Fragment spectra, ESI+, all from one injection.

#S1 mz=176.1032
m/z 54.033|8 [C3H4N+ (C3H10N2O3 lost)], 70.065|79 [C4H8N+ (C2H6N2O3 lost)], 72.041|9, 78.033|15 [C5H4N+ (CH10N2O3 lost)], 87.056|8 [C3H7N2O+ (C3H7NO2 lost)], 87.091|19 [C4H11N2+ (C2H3NO3 lost)], 88.076|10 [C4H10NO+ (C2H4N2O2 lost)], 113.071|100 [C5H9N2O+ (CH5NO2 lost)], 114.055|14 [C5H8NO2+ (CH6N2O lost)], 130.101|11, 131.084|12, 134.082|19 [C5H12NO3+ (CH2N2 lost)], 159.077|63 [C6H11N2O3+ (NH3 lost)], 176.103|46 [precursor]
ID: Tentatively Citrulline, NC(=O)NCCCC(N)C(=O)O (C6H13N3O3, [M+H]+). Class: Carboxylic acids and derivatives. (p = 0.51).
Chance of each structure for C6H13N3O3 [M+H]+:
Citrulline, NC(=O)NCCCC(N)C(=O)O, p=0.51
not listed, p=0.49

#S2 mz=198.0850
m/z 59.060|6 [C2H7N2+ (C4H6NNaO3 lost)], 60.045|4 [C2H6NO+ (C4H7N2NaO2 lost)], 60.081|15 [C3H10N+ (C3H3N2NaO3 lost)], 86.953|7, 95.061|6 [C5H7N2+ (CH6NNaO3 lost)], 130.050|4 [C5H8NO3+ (CH5N2Na lost)], 138.052|66 [C5H9NNaO2+ (CH4N2O lost)], 153.064|46 [C5H10N2NaO2+ (CH3NO lost)], 155.080|26 [C5H12N2NaO2+ (HNCO lost)], 181.059|10, 198.085|100 [precursor]
ID: Likely Citrulline, NC(=O)NCCCC(N)C(=O)O (C6H13N3O3, [M+Na]+). Class: Carboxylic acids and derivatives. (p = 0.85).
Chance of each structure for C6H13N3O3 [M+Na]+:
Citrulline, NC(=O)NCCCC(N)C(=O)O, p=0.85
not listed, p=0.15

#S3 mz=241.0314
m/z 74.023|24 [C2H4NO2+ (C4H9NO2S2 lost)], 120.012|100 [C3H6NO2S+ (C3H7NO2S lost)], 122.027|21 [C3H8NO2S+ (C3H5NO2S lost)], 151.983|88 [C3H6NO2S2+ (C3H7NO2 lost)], 221.032|19
ID: Likely Cystine, NC(CSSCC(N)C(=O)O)C(=O)O (C6H12N2O4S2, [M+H]+). Class: Carboxylic acids and derivatives. (p = 0.90).
Chance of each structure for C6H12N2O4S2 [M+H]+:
Cystine, NC(CSSCC(N)C(=O)O)C(=O)O, p=0.90
not listed, p=0.10

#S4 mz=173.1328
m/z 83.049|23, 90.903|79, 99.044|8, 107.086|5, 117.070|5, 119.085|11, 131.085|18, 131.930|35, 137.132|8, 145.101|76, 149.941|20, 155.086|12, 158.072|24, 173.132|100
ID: Tentative composition C13H17+. The call may need more than this one scan.

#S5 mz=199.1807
m/z 54.034|21 [C3H4N+ (C8H19NO lost)], 60.064|19, 66.019|18, 72.044|16 [C3H6NO+ (C8H17N lost)], 74.096|100 [C4H12N+ (C7H11NO lost)], 80.049|31 [C5H6N+ (C6H17NO lost)], 86.096|25 [C5H12N+ (C6H11NO lost)], 100.076|53 [C5H10NO+ (C6H13N lost)], 116.108|19 [C6H14NO+ (C5H9N lost)], 117.102|17 [C5H13N2O+ (C6H10 lost)], 160.061|20, 165.138|16 [C10H17N2+ (CH6O lost)], 181.086|19, 199.180|92 [precursor]
ID: Tentative composition C11H23N2O+. (p = 0.59).
Chance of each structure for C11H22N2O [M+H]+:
3-cyclohexyl-1,1-diethylurea, CCN(CC)C(=O)NC1CCCCC1, p=0.38
not listed, p=0.62

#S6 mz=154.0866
m/z 55.054|13 [C4H7+ (C4H5NO2 lost)], 58.065|7 [C3H8N+ (C5H4O2 lost)], 69.034|14 [C4H5O+ (C4H7NO lost)], 97.065|20 [C6H9O+ (C2H3NO lost)], 98.096|7 [C6H12N+ (C2O2 lost)], 110.059|6, 112.980|32, 122.024|18, 126.055|9 [C6H8NO2+ (C2H4 lost)], 126.091|100 [C7H12NO+ (CO lost)], 130.991|4, 136.075|6 [C8H10NO+ (H2O lost)], 136.113|8, 154.085|62 [precursor]
ID: Ion formula C8H12NO2+; adduct and structure open. (p = 0.99).
Chance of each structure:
Levetiracetam acid, CCC(C(=O)O)N1CCCC1=O as [M+H-H2O]+, p=0.30
3-oxo-1-azabicyclo[2.2.2]octane-2-carbaldehyde, O=CC1C(=O)C2CCN1CC2 as [M+H]+, p=0.04
not listed, p=0.66

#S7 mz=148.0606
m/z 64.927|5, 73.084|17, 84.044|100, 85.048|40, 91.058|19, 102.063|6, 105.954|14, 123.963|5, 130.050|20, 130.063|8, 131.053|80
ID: Tentative composition C5H10NO4+. The call may need more than this one scan.

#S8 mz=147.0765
m/z 56.049|19 [C3H6N+ (C2H5NO3 lost)], 84.044|100 [C4H6NO+ (CH5NO2 lost)], 85.028|3, 105.954|7, 130.050|96 [C5H8NO3+ (NH3 lost)], 147.077|19 [precursor]
ID: Likely Glutamine, NC(=O)CCC(N)C(=O)O (C5H10N2O3, [M+H]+). Class: Carboxylic acids and derivatives. (p = 0.90).
Chance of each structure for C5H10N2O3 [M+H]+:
Glutamine, NC(=O)CCC(N)C(=O)O, p=0.90
not listed, p=0.10

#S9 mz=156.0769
m/z 54.034|3, 56.049|3, 59.060|3, 60.044|3, 61.048|4, 72.937|4, 81.045|3, 83.061|3, 110.071|100 [C5H8N3+ histidine immonium], 110.098|3, 112.087|2, 113.107|5, 118.084|2, 156.077|43 [precursor]
ID: Likely histidine, NC(Cc1c[nH]cn1)C(=O)O (C6H9N3O2, [M+H]+). Class: Carboxylic acids and derivatives. (p = 0.87).
Chance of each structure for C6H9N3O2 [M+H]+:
histidine, NC(Cc1c[nH]cn1)C(=O)O, p=0.87
not listed, p=0.13

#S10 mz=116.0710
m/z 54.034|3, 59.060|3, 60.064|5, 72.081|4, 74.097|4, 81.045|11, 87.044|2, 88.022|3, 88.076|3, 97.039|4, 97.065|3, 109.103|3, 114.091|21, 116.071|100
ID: Tentative composition C5H10NO2+.

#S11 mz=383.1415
m/z 57.070|23 [C4H9+], 91.054|2, 327.078|100 [C18H16O4P+ (C4H8 lost)], 383.140|4 [precursor]
ID: [M+H]+ of C22H23O4P; a weak lead is (2-tert-butylphenyl) diphenyl phosphate, CC(C)(C)c1ccccc1OP(=O)(Oc1ccccc1)Oc1ccccc1 or something close to it. (p = 0.51).
Chance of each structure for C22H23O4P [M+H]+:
(2-tert-butylphenyl) diphenyl phosphate, CC(C)(C)c1ccccc1OP(=O)(Oc1ccccc1)Oc1ccccc1, p=0.31
(4-tert-butylphenyl) diphenyl phosphate, CC(C)(C)c1ccc(OP(=O)(Oc2ccccc2)Oc2ccccc2)cc1, p=0.22
not listed, p=0.47

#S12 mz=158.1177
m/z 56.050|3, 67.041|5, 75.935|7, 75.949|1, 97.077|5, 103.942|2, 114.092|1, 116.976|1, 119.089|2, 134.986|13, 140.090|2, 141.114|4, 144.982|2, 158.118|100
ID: Likely formula C8H15NO2 ([M+H]+, ion C8H16NO2+).

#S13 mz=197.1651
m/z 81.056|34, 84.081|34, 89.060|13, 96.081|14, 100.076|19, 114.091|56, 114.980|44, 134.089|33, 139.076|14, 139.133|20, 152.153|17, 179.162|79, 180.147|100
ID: Low-mass fragments fit 114.091 C6H12NO+, 100.076 C5H10NO+, 96.081 C6H10N+, 84.081 C5H10N+.

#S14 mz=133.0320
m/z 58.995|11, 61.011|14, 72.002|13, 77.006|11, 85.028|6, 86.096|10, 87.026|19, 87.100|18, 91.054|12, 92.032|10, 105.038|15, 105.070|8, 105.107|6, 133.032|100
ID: Mass differences fit CO to 105.038, CH2O2 to 87.026, CH4S to 85.028. Low-mass fragments fit 85.028 C4H5O2+.

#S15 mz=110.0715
m/z 83.060|5 [C4H7N2+ (HCN lost)], 93.044|5 [C5H5N2+ (NH3 lost)], 110.071|100 [precursor]
ID: Likely formula C5H7N3 ([M+H]+, ion C5H8N3+). (p = 0.90).
Chance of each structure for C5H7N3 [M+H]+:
2-(1H-imidazol-5-yl)ethenamine, NC=Cc1cnc[nH]1, p=0.07
3,4-diaminopyridine, N=c1cc[nH]cc1N, p=0.04
not listed, p=0.89

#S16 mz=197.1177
m/z 67.054|21 [C5H7+ (C6H10O3 lost)], 72.081|21, 81.070|40 [C6H9+ (C5H8O3 lost)], 109.065|21 [C7H9O+ (C4H8O2 lost)], 109.092|31, 121.101|23 [C9H13+ (C2H4O3 lost)], 133.101|30 [C10H13+ (CH2O2 + H2O lost)], 137.096|66 [C9H13O+ (C2H4O2 lost)], 155.107|18 [C9H15O2+ (C2H2O lost)], 169.102|19, 170.081|30, 170.137|20, 179.036|17, 179.110|100
ID: Ion formula C11H17O3+; adduct and structure open. (p = 1.00).
Chance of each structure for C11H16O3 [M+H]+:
Loliolide, CC1(C)CC(O)CC2(C)OC(=O)C=C12, p=0.26
4-hydroxymethyl-2-(1-hexenyl)-2-butenolide, CCCCC=CC1=CC(CO)OC1=O, p=0.06
not listed, p=0.68

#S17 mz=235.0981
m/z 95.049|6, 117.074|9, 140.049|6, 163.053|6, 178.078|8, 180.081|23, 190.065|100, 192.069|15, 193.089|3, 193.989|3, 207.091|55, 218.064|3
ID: Likely formula C14H10N4 ([M+H]+, ion C14H11N4+).

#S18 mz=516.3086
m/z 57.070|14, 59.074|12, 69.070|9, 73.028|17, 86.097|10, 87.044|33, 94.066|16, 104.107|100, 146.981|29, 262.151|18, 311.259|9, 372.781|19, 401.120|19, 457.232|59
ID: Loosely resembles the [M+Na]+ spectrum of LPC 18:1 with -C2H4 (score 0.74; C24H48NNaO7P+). Low-mass fragments fit 104.107 C5H14NO+, 87.044 C4H7O2+, 86.097 C5H12N+, 73.028 C3H5O2+, 69.070 C5H9+, 57.070 C4H9+.

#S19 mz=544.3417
m/z 60.081|5 [C3H10N+], 71.073|4, 73.957|4, 86.097|15 [C5H12N+], 104.107|50 [C5H14NO+], 109.064|3, 125.000|6 [C2H6O4P+], 145.123|7 [C8H17O2+], 146.982|4, 163.016|4, 184.073|100 [C5H15NO4P+], 230.175|6 [C12H24NO3+], 415.201|5, 544.339|8 [precursor]
ID: Tentatively the lipid LPC 20:4 (C28H50NO7P, [M+H]+). (p = 0.60).

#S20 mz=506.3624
m/z 60.082|17, 81.070|12 [C6H9+], 86.097|100 [C5H12N+], 104.107|93 [C5H14NO+], 125.001|10 [C2H6O4P+], 150.045|10, 151.113|11 [C10H15O+], 163.016|32 [C5H8O4P+], 179.179|10 [C13H23+], 181.028|20, 184.074|47 [C5H15NO4P+], 240.099|12 [C8H19NO5P+], 282.051|16, 506.360|28 [precursor]
ID: Likely formula C26H52NO6P ([M+H]+, ion C26H53NO6P+). Class: Glycerophospholipids. (p = 0.90).

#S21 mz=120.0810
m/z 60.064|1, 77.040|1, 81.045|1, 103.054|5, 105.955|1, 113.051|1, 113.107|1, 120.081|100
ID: Ion formula C8H10N+; adduct and structure open.

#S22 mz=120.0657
m/z 58.065|5 [C3H8N+ (CH2O3 lost)], 60.052|1, 70.065|1, 74.090|1, 102.091|1, 103.064|2, 120.065|100 [precursor]
ID: Likely formula C4H9NO3 ([M+H]+, ion C4H10NO3+). (p = 0.79).
Chance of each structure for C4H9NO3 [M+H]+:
2-hydroxy-N,N-dimethyl-2-oxoethanamine oxide, C[N+](C)([O-])CC(=O)O (in silico), p=0.11
not listed, p=0.89

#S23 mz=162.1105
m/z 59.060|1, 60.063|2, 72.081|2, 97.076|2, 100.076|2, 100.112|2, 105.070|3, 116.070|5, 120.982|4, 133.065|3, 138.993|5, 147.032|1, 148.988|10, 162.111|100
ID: Low-mass fragments fit 116.070 C5H10NO2+, 100.112 C6H14N+, 100.076 C5H10NO+, 72.081 C4H10N+.

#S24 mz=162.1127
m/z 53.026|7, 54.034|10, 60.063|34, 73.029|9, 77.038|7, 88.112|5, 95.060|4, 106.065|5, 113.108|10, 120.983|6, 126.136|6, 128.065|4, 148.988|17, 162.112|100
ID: Mass differences fit HCl to 126.136, C2H2O3 to 88.112. Low-mass fragments fit 113.108 C6H13N2+, 95.060 C5H7N2+, 88.112 C5H14N+, 73.029 C3H5O2+.

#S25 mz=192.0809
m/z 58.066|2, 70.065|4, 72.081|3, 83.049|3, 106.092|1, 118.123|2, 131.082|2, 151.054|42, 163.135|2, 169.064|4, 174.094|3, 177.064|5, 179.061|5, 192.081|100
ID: Formula candidates: C14H10N+ (42% of fragment height). Low-mass fragments fit 72.081 C4H10N+, 70.065 C4H8N+.

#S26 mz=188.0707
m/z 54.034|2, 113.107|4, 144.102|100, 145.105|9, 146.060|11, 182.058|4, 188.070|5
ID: Tentative composition C11H10NO2+. Much of the strong signal is not assigned to this ion.

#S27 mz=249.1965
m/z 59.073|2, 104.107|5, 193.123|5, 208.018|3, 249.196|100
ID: Tentative composition C15H25N2O+.

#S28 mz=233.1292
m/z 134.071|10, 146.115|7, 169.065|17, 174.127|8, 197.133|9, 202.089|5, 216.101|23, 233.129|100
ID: Mass differences fit NH3 to 216.101.

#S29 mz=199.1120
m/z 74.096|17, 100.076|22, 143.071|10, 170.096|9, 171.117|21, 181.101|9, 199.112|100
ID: Tentative composition C14H15O+. The call may need more than this one scan.
